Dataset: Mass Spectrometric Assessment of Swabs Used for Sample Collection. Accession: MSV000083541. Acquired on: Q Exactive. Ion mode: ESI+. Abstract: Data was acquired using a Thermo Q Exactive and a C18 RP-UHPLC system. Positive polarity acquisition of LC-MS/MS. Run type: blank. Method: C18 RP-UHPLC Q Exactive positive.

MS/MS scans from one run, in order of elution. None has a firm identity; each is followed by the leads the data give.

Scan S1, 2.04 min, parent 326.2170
productMz=52.937 rel_int=1
productMz=59.050 rel_int=2
productMz=73.029 rel_int=13 annotation=C3H5O2+
productMz=87.044 rel_int=100 annotation=C4H7O2+
productMz=88.048 rel_int=2
productMz=89.060 rel_int=9 annotation=C4H9O2+
productMz=91.114 rel_int=2
productMz=113.153 rel_int=2
productMz=131.070 rel_int=7 annotation=C6H11O3+
productMz=175.097 rel_int=36 annotation=C8H15O4+
productMz=176.102 rel_int=2
productMz=263.149 rel_int=10 annotation=C12H23O6+ (loss of C2H9NO)
productMz=281.124 rel_int=2
productMz=326.217 rel_int=12 annotation=precursor
Annotation: Likely formula C14H28O7 ([M+NH4]+, ion C14H32NO7+). Confidence 0.90.
Ranked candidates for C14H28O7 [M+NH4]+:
- 13% CCOCCOCCOCCOCCOCCOC(C)=O
- 4% CCOC(COCCOCCOCCOC(C)=O)OCC (in silico)
- 3% 21-Crown-7, C1COCCOCCOCCOCCOCCOCCO1
- 80% none of these

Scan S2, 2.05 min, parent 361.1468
productMz=59.050 rel_int=2
productMz=73.029 rel_int=4
productMz=73.065 rel_int=3
productMz=87.044 rel_int=100 annotation=C4H7O2+
productMz=88.047 rel_int=8
productMz=89.048 rel_int=2
productMz=89.060 rel_int=10 annotation=C4H9O2+
productMz=95.049 rel_int=1
productMz=113.060 rel_int=6 annotation=C6H9O2+
productMz=117.091 rel_int=2
productMz=131.071 rel_int=20 annotation=C6H11O3+
productMz=132.074 rel_int=3
productMz=133.086 rel_int=4
productMz=157.086 rel_int=1
productMz=175.097 rel_int=6 annotation=C8H15O4+
productMz=176.100 rel_int=1
productMz=177.102 rel_int=1
productMz=219.123 rel_int=6 annotation=C10H19O5+
productMz=220.126 rel_int=1
productMz=303.141 rel_int=5 annotation=C12H24NaO7+ (loss of C2H2O2)
productMz=305.156 rel_int=1
productMz=307.176 rel_int=1
productMz=361.148 rel_int=53 annotation=precursor
Annotation: Tentative composition C14H26NaO9+. Confidence 0.60.
Ranked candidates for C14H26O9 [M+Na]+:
- 48% CC(=O)OCCOCCOCCOCCOCCOCC(=O)O
- 52% none of these

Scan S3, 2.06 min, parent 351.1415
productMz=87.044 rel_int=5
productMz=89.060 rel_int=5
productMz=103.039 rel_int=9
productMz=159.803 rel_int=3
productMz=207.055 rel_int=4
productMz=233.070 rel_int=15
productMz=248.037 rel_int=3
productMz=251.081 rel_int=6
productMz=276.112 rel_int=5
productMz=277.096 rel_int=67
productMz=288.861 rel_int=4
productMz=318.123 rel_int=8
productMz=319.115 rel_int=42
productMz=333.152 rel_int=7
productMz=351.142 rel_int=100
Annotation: Tentative composition C16H24NaO7+. Another ion of the same compound would help confirm this.

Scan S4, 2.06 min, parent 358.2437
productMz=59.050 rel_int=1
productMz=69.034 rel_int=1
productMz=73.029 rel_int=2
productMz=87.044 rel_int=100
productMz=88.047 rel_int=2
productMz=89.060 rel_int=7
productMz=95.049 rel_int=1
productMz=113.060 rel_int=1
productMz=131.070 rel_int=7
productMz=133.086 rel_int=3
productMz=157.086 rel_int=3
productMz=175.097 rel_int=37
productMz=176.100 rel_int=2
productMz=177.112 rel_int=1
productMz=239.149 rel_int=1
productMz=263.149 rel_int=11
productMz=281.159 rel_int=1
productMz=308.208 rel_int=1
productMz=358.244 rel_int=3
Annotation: Low-mass fragments fit 131.070 C6H11O3+, 89.060 C4H9O2+, 87.044 C4H7O2+. Formula: undetermined. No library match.

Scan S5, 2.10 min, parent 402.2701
productMz=57.034 rel_int=5 annotation=C3H5O+
productMz=75.045 rel_int=3
productMz=81.070 rel_int=4
productMz=87.044 rel_int=25 annotation=C4H7O2+
productMz=89.060 rel_int=100 annotation=C4H9O2+
productMz=95.086 rel_int=4
productMz=99.044 rel_int=5 annotation=C5H7O2+
productMz=101.060 rel_int=13 annotation=C5H9O2+
productMz=102.091 rel_int=3
productMz=103.039 rel_int=6 annotation=C4H7O3+
productMz=119.071 rel_int=7 annotation=C5H11O3+
productMz=123.117 rel_int=18 annotation=C9H15+
productMz=131.070 rel_int=5 annotation=C6H11O3+
productMz=133.086 rel_int=65
productMz=145.050 rel_int=19 annotation=C6H9O4+
productMz=163.097 rel_int=5 annotation=C7H15O4+
productMz=177.112 rel_int=22
productMz=202.108 rel_int=70 annotation=C9H16NO4+
productMz=283.176 rel_int=4 annotation=C12H27O7+
productMz=287.313 rel_int=4
productMz=357.213 rel_int=48 annotation=C15H33O9+ (loss of C2H7N)
Annotation: Tentative composition C17H40NO9+. Confidence 0.53.

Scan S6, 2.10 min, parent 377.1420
productMz=187.058 rel_int=1 annotation=C6H12NaO5+
productMz=231.085 rel_int=3 annotation=C8H16NaO6+
productMz=245.063 rel_int=2 annotation=C8H14NaO7+
productMz=275.110 rel_int=2 annotation=C10H20NaO7+
productMz=289.090 rel_int=5 annotation=C10H18NaO8+ (loss of C4H8O2)
productMz=303.143 rel_int=1 annotation=C12H24NaO7+ (loss of C2H2O3)
productMz=333.116 rel_int=10 annotation=C12H22NaO9+ (loss of C2H4O)
productMz=377.143 rel_int=100 annotation=precursor
Annotation: Tentative composition C14H26NaO10+. Confidence 0.50.

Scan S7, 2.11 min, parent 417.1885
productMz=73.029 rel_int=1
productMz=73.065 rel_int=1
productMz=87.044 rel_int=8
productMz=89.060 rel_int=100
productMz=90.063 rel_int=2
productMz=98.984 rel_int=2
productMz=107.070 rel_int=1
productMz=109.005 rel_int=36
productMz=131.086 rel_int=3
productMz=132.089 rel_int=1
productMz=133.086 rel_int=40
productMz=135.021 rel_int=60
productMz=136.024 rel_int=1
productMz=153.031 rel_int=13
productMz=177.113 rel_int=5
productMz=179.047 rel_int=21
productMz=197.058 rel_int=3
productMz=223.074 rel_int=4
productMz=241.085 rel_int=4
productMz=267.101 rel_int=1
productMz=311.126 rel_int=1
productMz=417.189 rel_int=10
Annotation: Low-mass fragments fit 89.060 C4H9O2+, 87.044 C4H7O2+. Tentative formulas, best first: C21H30NaO7+, score 0.21; C16H34O10P+, score 0.21. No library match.

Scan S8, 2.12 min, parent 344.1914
productMz=59.050 rel_int=8 annotation=C3H7O+
productMz=81.070 rel_int=5 annotation=C6H9+
productMz=85.065 rel_int=3
productMz=87.044 rel_int=100 annotation=C4H7O2+
productMz=88.048 rel_int=7
productMz=89.060 rel_int=71 annotation=C4H9O2+
productMz=93.070 rel_int=3
productMz=99.044 rel_int=7 annotation=C5H7O2+
productMz=103.039 rel_int=77 annotation=C4H7O3+
productMz=103.076 rel_int=14 annotation=C5H11O2+
productMz=109.017 rel_int=4
productMz=113.060 rel_int=4
productMz=121.086 rel_int=3
productMz=131.070 rel_int=30 annotation=C6H11O3+
productMz=133.086 rel_int=17
productMz=147.065 rel_int=5 annotation=C6H11O4+
productMz=163.097 rel_int=4
productMz=175.097 rel_int=19 annotation=C8H15O4+
productMz=177.112 rel_int=13
productMz=179.085 rel_int=3
productMz=209.858 rel_int=4
productMz=253.128 rel_int=5 annotation=C10H21O7+ (loss of C3H9NO2)
productMz=319.949 rel_int=4
productMz=319.988 rel_int=4
Annotation: Likely formula C13H26O9 ([M+NH4]+, ion C13H30NO9+). Confidence 0.83.

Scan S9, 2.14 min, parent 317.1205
productMz=62.060 rel_int=1
productMz=81.070 rel_int=2 annotation=C6H9+
productMz=82.879 rel_int=1
productMz=84.047 rel_int=1
productMz=84.081 rel_int=1
productMz=102.091 rel_int=26
productMz=103.095 rel_int=1
productMz=115.039 rel_int=1
productMz=123.117 rel_int=5 annotation=C9H15+
productMz=187.058 rel_int=2 annotation=C6H12NaO5+
productMz=217.105 rel_int=6 annotation=C8H18NaO5+
productMz=245.063 rel_int=35 annotation=C8H14NaO7+ (loss of C4H8O)
productMz=246.067 rel_int=1
productMz=259.115 rel_int=8 annotation=C10H20NaO6+ (loss of C2H2O2)
productMz=317.121 rel_int=100 annotation=precursor
Annotation: Tentative composition C12H22NaO8+. This scan alone may not settle the call. Confidence 0.61.

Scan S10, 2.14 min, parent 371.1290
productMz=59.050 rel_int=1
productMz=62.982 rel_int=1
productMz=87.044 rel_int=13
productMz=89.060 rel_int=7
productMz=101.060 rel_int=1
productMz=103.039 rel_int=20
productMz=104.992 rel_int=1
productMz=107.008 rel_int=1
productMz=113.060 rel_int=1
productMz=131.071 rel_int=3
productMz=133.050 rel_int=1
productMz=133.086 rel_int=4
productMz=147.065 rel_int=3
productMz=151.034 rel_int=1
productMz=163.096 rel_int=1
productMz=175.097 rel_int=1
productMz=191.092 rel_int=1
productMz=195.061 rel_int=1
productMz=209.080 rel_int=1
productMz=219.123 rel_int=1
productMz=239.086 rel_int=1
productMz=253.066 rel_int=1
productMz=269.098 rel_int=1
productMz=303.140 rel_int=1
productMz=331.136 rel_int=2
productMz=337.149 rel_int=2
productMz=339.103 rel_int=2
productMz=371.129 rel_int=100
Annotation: Neutral losses: CH4O to 339.103. Low-mass fragments fit 131.071 C6H11O3+, 103.039 C4H7O3+, 89.060 C4H9O2+, 87.044 C4H7O2+. Tentative formulas, best first: C12H23N2O11+, score 0.34. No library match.

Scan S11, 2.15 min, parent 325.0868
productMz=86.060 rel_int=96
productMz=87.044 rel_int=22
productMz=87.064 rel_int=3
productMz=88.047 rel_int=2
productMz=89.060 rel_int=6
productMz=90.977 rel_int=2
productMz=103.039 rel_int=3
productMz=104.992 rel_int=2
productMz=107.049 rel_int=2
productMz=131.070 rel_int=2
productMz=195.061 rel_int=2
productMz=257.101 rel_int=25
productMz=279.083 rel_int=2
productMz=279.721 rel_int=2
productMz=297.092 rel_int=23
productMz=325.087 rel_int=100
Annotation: Neutral losses: CO to 297.092. Tentative formulas, best first: C10H17N2O10+, score 0.66. Top candidate: [M+H]+ of C10H16N2O10. Assuming C10H17N2O10+: assigned ions: 297.092 C9H17N2O9+, 89.060 C4H9O2+, 87.044 C4H7O2+, 86.060 C4H8NO+. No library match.

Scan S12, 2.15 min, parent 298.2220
productMz=52.974 rel_int=5
productMz=59.050 rel_int=52 annotation=C3H7O+
productMz=73.029 rel_int=71 annotation=C3H5O2+
productMz=87.044 rel_int=33 annotation=C4H7O2+
productMz=89.060 rel_int=100 annotation=C4H9O2+
productMz=93.070 rel_int=9 annotation=C7H9+
productMz=103.039 rel_int=84 annotation=C4H7O3+
productMz=103.076 rel_int=82 annotation=C5H11O2+
productMz=121.086 rel_int=26 annotation=C5H13O3+
productMz=131.070 rel_int=20 annotation=C6H11O3+
productMz=133.086 rel_int=70
productMz=147.102 rel_int=38 annotation=C7H15O3+
productMz=177.112 rel_int=11
productMz=195.123 rel_int=29 annotation=C8H19O5+
productMz=207.123 rel_int=29
productMz=235.118 rel_int=12
productMz=253.128 rel_int=14
productMz=253.165 rel_int=98 annotation=C11H25O6+ (loss of C2H7N)
Annotation: Tentative composition C13H32NO6+. Confidence 0.69.
Ranked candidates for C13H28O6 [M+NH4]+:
- 12% 1,1-diethoxy-2-[2-[2-(2-methoxyethoxy)ethoxy]ethoxy]ethane, CCOC(COCCOCCOCCOC)OCC
- 88% none of these

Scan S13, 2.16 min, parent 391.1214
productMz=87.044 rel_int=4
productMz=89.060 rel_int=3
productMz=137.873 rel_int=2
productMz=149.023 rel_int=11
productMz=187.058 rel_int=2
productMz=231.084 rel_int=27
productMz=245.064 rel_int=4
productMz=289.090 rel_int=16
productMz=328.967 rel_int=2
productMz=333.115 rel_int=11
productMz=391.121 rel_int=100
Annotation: Neutral losses: C6H10O4 to 245.064. Tentative formulas, best first: C14H24NaO11+, score 0.57; C20H23O6S+, score 0.34. Top candidate: [M+Na]+ of C14H24O11. Assuming C14H24NaO11+: fragments: 333.115 C12H22NaO9+, 289.090 C10H18NaO8+, 245.064 C8H14NaO7+, 231.084 C8H16NaO6+, 187.058 C6H12NaO5+, 149.023 C8H5O3+, 89.060 C4H9O2+, 87.044 C4H7O2+. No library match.

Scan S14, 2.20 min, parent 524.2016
productMz=57.034 rel_int=2
productMz=69.082 rel_int=2
productMz=79.055 rel_int=3
productMz=82.064 rel_int=3
productMz=83.050 rel_int=4 annotation=C5H7O+
productMz=89.060 rel_int=100 annotation=C4H9O2+
productMz=93.070 rel_int=2
productMz=97.065 rel_int=4
productMz=99.044 rel_int=13 annotation=C5H7O2+
productMz=133.086 rel_int=59
productMz=143.034 rel_int=70 annotation=C6H7O4+
productMz=144.037 rel_int=3
productMz=145.050 rel_int=61 annotation=C6H9O4+
productMz=177.112 rel_int=18
productMz=179.001 rel_int=3
productMz=206.996 rel_int=12 annotation=C6H7O6S+
productMz=219.135 rel_int=3
productMz=225.007 rel_int=55 annotation=C6H9O7S+
productMz=269.036 rel_int=3
productMz=282.281 rel_int=3
productMz=327.201 rel_int=6 annotation=C14H31O8+
productMz=447.347 rel_int=4
productMz=448.007 rel_int=3
productMz=469.465 rel_int=3
Annotation: Tentative composition C18H38NO14S+. Confidence 0.65.
Ranked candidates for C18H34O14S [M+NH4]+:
- 9% O=C(O)CC(C(=O)OCCOCCOCCOCCOCCOCCOCCO)S(=O)(=O)O (in silico)
- 3% O=C(CC(C(=O)O)S(=O)(=O)O)OCCOCCOCCOCCOCCOCCOCCO (in silico)
- 88% none of these

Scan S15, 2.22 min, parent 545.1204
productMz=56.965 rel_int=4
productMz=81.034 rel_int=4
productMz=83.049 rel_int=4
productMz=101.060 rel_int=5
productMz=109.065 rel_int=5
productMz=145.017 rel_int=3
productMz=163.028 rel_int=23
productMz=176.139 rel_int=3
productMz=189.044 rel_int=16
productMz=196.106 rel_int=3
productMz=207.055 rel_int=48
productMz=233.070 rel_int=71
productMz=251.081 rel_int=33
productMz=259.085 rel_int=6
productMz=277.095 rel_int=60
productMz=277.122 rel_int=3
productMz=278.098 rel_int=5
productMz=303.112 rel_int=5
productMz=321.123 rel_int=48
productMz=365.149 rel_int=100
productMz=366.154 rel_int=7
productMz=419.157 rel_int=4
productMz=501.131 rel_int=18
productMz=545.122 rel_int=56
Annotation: Neutral losses: CO2 to 501.131. Low-mass fragments fit 101.060 C5H9O2+. Formula: undetermined. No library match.
